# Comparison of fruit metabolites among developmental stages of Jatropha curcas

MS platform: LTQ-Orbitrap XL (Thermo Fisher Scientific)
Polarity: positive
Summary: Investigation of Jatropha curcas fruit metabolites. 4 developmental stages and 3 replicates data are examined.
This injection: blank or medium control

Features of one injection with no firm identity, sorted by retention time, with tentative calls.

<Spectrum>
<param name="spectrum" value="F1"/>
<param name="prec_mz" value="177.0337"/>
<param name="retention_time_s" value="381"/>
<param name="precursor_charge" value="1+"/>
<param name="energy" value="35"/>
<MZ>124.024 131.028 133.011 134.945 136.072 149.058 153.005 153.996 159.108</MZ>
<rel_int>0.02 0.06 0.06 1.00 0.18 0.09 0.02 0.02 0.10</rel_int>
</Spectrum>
Likely inorganic or metal-containing ion. A better scan would help confirm this. Confidence 0.78.

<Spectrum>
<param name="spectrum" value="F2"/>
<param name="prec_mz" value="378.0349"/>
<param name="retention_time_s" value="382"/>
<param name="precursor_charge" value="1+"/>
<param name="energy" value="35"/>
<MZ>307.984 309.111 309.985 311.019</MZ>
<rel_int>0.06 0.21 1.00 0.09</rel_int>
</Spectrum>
Likely inorganic or metal-containing ion. A better scan would help confirm this. Confidence 0.78.

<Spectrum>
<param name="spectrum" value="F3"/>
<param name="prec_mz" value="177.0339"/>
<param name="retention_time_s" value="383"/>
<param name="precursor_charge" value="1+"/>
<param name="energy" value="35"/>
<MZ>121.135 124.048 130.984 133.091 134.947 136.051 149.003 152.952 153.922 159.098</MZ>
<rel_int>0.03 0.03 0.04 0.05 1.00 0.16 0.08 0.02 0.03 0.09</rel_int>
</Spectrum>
Likely inorganic or metal-containing ion. A better scan would help confirm this. Confidence 0.78.

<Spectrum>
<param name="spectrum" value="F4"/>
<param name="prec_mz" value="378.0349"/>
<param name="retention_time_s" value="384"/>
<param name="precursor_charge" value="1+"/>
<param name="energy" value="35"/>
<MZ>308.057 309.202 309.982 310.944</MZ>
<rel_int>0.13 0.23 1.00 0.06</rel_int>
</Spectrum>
Likely inorganic or metal-containing ion. A better scan would help confirm this. Confidence 0.78.

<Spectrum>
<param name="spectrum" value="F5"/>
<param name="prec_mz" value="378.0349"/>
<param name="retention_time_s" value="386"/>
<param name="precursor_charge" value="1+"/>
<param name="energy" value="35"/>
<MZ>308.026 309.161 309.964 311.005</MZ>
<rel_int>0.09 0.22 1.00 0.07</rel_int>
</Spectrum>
Likely inorganic or metal-containing ion. A better scan would help confirm this. Confidence 0.78.

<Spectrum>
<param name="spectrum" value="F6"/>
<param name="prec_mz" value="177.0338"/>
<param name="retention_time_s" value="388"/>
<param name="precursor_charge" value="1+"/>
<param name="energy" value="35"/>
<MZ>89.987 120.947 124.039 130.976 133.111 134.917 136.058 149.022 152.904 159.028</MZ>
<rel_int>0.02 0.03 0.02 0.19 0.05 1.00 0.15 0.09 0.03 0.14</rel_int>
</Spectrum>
Likely inorganic or metal-containing ion. A better scan would help confirm this. Confidence 0.78.

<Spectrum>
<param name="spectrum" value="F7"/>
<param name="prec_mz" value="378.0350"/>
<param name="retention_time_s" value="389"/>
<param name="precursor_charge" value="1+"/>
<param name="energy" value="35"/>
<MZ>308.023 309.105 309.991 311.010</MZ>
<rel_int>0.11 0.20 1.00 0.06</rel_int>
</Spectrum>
Likely inorganic or metal-containing ion. A better scan would help confirm this. Confidence 0.78.

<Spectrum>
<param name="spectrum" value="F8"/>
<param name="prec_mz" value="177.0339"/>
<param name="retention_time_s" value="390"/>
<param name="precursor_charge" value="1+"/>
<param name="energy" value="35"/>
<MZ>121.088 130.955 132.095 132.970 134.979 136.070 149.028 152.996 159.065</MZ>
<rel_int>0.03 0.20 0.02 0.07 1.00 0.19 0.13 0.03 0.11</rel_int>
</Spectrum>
Likely inorganic or metal-containing ion. A better scan would help confirm this. Confidence 0.78.

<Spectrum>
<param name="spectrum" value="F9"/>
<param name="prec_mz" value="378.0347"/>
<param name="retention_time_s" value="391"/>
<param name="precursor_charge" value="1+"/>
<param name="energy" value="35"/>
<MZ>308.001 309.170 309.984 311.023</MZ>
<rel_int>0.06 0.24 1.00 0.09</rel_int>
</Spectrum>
Likely inorganic or metal-containing ion. A better scan would help confirm this. Confidence 0.78.

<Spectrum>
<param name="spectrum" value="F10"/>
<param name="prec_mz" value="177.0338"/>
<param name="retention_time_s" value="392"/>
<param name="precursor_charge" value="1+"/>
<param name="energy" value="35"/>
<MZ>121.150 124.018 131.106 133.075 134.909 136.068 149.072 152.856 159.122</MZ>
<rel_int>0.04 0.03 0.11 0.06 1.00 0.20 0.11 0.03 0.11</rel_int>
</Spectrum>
Likely inorganic or metal-containing ion. A better scan would help confirm this. Confidence 0.78.

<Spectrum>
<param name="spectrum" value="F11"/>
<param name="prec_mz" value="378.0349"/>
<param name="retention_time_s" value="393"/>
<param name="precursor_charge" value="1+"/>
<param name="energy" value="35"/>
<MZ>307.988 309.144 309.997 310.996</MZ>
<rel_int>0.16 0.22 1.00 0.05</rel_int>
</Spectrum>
Likely inorganic or metal-containing ion. A better scan would help confirm this. Confidence 0.78.

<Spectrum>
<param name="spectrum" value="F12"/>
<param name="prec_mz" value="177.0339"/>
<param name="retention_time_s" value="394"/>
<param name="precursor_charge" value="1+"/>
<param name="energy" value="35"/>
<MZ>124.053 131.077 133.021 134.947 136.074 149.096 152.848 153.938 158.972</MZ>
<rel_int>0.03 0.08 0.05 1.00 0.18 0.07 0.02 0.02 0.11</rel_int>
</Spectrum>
Likely inorganic or metal-containing ion. A better scan would help confirm this. Confidence 0.78.

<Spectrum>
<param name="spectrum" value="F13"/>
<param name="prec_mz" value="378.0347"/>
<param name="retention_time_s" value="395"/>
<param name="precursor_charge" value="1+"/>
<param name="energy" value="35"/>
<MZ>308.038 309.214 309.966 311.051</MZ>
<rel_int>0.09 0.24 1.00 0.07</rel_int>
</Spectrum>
Likely inorganic or metal-containing ion. A better scan would help confirm this. Confidence 0.78.

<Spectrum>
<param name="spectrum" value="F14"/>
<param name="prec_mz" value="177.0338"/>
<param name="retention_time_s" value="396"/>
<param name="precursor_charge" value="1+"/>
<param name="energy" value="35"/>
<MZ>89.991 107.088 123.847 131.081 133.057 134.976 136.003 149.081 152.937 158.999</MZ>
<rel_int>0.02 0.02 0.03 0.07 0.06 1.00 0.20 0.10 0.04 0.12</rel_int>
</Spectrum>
Likely inorganic or metal-containing ion. A better scan would help confirm this. Confidence 0.78.

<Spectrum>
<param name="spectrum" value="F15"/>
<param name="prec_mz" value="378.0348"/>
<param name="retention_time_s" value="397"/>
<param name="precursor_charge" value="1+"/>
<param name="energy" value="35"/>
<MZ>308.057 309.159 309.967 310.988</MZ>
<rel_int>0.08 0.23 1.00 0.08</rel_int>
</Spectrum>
Likely inorganic or metal-containing ion. A better scan would help confirm this. Confidence 0.78.

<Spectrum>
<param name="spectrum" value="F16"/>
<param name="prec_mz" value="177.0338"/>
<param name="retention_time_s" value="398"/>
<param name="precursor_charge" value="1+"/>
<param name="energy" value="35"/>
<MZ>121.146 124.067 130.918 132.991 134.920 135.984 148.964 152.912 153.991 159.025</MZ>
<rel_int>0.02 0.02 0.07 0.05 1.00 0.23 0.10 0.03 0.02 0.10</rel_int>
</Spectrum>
Likely inorganic or metal-containing ion. A better scan would help confirm this. Confidence 0.78.

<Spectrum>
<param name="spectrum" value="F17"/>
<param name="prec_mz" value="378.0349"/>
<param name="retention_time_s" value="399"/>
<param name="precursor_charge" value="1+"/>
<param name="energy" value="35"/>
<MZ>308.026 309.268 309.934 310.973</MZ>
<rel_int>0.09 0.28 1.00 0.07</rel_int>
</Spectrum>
Likely inorganic or metal-containing ion. Confidence 0.65.

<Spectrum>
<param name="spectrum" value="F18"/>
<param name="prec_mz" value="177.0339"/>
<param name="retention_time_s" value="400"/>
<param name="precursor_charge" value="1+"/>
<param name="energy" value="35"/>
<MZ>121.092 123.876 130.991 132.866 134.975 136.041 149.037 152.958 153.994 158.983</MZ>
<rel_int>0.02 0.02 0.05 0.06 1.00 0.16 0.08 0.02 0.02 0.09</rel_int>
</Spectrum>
Likely inorganic or metal-containing ion. Confidence 0.80.

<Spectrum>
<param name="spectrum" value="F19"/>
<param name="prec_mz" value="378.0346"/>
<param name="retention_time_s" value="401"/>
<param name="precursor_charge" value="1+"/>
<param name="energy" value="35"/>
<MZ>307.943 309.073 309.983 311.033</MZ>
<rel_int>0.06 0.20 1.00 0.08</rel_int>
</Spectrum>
Likely inorganic or metal-containing ion. Confidence 0.65.
